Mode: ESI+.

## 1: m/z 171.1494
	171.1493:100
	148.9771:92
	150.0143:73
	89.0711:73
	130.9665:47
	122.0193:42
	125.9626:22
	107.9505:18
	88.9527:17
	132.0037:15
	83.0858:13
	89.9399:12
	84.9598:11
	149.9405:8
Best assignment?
Ion formula probably C9H19N2O+. A better scan would help confirm this. Much of the strong signal is not assigned to this ion. Retention time: 73 s.

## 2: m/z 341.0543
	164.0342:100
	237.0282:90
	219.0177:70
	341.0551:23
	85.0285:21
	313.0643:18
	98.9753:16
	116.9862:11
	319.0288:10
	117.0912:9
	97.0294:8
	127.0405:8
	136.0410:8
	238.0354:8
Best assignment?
Formula candidates: C12H13N4O6S+ (77% of fragment height). Low-mass fragments fit 117.0912 C6H13O2+, 85.0285 C4H5O2+. Retention time: 74 s.

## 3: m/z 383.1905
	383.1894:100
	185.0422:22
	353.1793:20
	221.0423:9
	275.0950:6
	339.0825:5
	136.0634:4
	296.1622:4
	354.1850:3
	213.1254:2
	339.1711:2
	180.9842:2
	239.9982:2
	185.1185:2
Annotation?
Ion formula probably C15H28N4NaO6+. Estimated probability 0.51. Retention time: 72 s.
Assigned peaks: 136.0634 C7H8N2O+• | 185.0422 C6H10NaO5+ | 213.1254 C13H18NaO+ | 221.0423 C9H10NaO5+ | 275.0950 C7H16N4NaO6+ | 296.1622 C14H22N3O4+ loss of CH6NNaO2 | 353.1793 C14H26N4NaO5+ loss of CH2O | 383.1894 C15H28N4NaO6+ precursor

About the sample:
Organism or sample type: Zea mays with Bacillus subtilis
Mass spectrometer: Q-Exactive
Preparation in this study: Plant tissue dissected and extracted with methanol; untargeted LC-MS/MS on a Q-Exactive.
Material: corn plant tissue
Treatment: Bacillus subtilis inoculation
Extract: methanol
Data set: Corn-Bacillus Interaction V
Accession: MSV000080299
